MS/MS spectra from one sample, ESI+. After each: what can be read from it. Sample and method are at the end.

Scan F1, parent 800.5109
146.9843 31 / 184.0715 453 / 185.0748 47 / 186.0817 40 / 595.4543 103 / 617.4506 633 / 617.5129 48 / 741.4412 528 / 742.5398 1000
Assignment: Tentative composition C44H76NNaO8P+. Retention 5.6 min.

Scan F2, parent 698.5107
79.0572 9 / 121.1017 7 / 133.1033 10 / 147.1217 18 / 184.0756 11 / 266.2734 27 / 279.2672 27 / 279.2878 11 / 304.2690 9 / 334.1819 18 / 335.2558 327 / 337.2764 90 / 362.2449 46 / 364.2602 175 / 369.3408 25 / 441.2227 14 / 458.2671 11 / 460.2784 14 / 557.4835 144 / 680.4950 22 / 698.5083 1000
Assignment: The ion is C39H73NO7P+. Estimated probability 1.00. Retention 6.4 min.
Assigned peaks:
m/z 279.2672 C19H35O+
m/z 334.1819 C22H24NO2+
m/z 362.2449 C18H37NO4P+
m/z 364.2602 C18H39NO4P+
m/z 698.5083 C39H73NO7P+ (precursor)

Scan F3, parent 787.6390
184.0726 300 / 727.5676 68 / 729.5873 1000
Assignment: A weak lead: HexCer 38:2;O3, C44H83NO9, [M+NH4]+. Estimated probability 0.53. Retention 6.1 min.
Assigned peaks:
m/z 184.0726 C9H12O4+•
m/z 727.5676 C42H79O9+
m/z 729.5873 C42H81O9+

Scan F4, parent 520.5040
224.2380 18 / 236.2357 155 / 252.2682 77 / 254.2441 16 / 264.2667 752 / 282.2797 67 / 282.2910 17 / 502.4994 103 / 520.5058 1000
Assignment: The ion is C34H66NO2+. Retention 6.9 min.

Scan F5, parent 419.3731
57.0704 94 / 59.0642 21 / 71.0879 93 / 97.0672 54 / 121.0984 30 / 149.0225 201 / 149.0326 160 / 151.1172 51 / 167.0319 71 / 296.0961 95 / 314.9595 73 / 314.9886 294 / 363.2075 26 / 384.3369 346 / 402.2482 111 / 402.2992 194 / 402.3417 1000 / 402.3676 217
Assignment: Tentative composition C24H51O5+. Another ion of the same compound would help confirm this. Retention 3.8 min.

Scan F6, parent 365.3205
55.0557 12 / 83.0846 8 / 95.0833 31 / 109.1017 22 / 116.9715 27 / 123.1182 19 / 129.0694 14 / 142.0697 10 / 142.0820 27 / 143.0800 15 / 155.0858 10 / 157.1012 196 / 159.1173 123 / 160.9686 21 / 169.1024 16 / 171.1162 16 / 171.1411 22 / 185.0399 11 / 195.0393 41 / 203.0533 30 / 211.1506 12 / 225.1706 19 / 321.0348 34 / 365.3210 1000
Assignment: Fragments with one fitting formula: 169.1024 C13H13+, 159.1173 C12H15+, 157.1012 C12H13+, 155.0858 C12H11+, 123.1182 C9H15+, 109.1017 C8H13+. Ranked ion formulas (unconfirmed): C27H41+ 0.36. Retention 5.3 min.

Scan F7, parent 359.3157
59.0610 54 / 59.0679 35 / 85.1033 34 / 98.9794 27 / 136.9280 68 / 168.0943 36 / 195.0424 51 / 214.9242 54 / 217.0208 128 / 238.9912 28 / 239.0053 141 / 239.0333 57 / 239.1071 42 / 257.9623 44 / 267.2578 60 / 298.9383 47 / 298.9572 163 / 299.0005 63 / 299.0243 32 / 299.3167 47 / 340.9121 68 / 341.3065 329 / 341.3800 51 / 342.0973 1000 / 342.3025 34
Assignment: Tentative composition C21H43O4+. This scan alone may not settle the call. Retention 3.7 min.

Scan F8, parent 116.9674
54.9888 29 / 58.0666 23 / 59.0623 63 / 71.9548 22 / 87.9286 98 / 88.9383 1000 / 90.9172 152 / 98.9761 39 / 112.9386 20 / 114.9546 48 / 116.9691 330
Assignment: Likely inorganic or metal-containing ion. Estimated probability 0.80. Retention 8.2 min.

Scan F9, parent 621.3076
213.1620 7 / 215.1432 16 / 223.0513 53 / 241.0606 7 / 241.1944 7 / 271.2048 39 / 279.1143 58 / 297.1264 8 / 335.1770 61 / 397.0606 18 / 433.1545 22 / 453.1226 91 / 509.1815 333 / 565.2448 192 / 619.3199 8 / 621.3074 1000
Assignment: C33H51O7P2+; most likely C33H50O7P2 as [M+H]+. No structure assigned. Estimated probability 0.94. Retention 4.9 min.
Assigned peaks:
m/z 215.1432 C15H19O+
m/z 271.2048 C19H27O+
m/z 397.0606 C17H19O7P2+
m/z 433.1545 C19H31O7P2+
m/z 453.1226 C21H27O7P2+
m/z 565.2448 C29H43O7P2+
m/z 621.3074 C33H51O7P2+ (precursor)
Ranked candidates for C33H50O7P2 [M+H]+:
CC(C)(C)c1ccc(OP2OCC3(CO2)COP(=O)(Oc2ccc(C(C)(C)C)cc2C(C)(C)C)OC3)c(C(C)(C)C)c1, p=30%
CC(C)(C)c1ccc(OP2(=O)OCC3(CO2)COP(=O)(c2ccc(C(C)(C)C)cc2C(C)(C)C)OC3)c(C(C)(C)C)c1 (in silico), p=4%
not listed, p=66%

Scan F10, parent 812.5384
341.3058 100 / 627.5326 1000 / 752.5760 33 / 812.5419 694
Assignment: Tentative composition C44H79NO10P+. Estimated probability 0.84. Retention 6.1 min.
Assigned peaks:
m/z 341.3058 C21H41O3+
m/z 627.5326 C41H71O4+
m/z 812.5419 C44H79NO10P+ (precursor)

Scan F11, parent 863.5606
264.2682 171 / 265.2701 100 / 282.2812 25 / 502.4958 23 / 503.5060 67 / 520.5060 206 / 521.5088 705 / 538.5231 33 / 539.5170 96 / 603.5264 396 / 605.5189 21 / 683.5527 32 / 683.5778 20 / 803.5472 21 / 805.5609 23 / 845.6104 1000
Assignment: Tentative composition C45H84O13P+. Retention 6.0 min.

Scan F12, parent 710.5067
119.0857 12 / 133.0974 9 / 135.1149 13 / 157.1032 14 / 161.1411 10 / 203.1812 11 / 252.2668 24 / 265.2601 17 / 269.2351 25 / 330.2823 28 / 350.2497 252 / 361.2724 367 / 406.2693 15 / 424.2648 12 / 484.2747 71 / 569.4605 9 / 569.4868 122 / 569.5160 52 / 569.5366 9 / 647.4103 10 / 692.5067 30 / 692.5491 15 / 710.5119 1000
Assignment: Tentative composition C40H73NO7P+. Retention 6.4 min.
Assigned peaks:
m/z 350.2497 C24H32NO+
m/z 361.2724 C23H37O3+
m/z 406.2693 C20H41NO5P+
m/z 692.5067 C40H71NO6P+
m/z 710.5119 C40H73NO7P+ (precursor)

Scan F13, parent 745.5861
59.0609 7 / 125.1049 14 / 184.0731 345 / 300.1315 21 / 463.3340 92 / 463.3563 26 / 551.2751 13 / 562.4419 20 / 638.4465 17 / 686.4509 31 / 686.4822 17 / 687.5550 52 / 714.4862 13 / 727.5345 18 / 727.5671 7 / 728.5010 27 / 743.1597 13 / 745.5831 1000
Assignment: A weak lead: SM 36:2;O3, C41H81N2O7P, [M+H]+. This scan alone may not settle the call. Estimated probability 0.68. Retention 5.1 min.
Assigned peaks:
m/z 184.0731 C5H15NO4P+
m/z 463.3563 C25H52O5P+
m/z 745.5831 C41H82N2O7P+ (precursor)

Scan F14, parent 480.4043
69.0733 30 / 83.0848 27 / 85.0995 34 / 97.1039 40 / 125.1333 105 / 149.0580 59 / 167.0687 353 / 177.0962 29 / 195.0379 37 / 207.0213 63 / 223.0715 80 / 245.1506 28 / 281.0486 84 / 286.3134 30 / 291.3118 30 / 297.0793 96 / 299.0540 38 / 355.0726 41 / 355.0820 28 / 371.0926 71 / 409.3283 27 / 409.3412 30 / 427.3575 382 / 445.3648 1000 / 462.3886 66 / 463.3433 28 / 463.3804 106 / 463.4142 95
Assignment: Mass differences fit NH3 to 463.3804. Fragments with one fitting formula: 125.1333 C9H17+. Retention 3.9 min.

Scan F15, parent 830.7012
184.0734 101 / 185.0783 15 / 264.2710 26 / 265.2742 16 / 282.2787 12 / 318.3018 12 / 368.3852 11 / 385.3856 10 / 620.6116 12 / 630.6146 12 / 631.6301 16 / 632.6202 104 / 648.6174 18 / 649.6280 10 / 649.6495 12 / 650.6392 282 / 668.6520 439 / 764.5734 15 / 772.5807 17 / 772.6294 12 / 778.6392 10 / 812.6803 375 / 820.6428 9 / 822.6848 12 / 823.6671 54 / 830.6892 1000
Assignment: C48H96NO9+; most likely C48H95NO9 as [M+H]+. No structure assigned. Estimated probability 0.89. Retention 8.2 min.
Assigned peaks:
m/z 184.0734 C9H12O4+•
m/z 264.2710 C18H34N+
m/z 650.6392 C46H82O+•
m/z 668.6520 C42H86NO4+

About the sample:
Source: Homo sapiens
Study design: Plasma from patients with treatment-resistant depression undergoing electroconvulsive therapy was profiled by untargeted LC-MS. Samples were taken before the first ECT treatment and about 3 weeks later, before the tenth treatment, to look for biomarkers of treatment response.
Material: blood plasma
Clinical group: treatment-resistant depression
Treatment: electroconvulsive therapy
Method: QTOF positive mode
Time: baseline before first ECT
Project: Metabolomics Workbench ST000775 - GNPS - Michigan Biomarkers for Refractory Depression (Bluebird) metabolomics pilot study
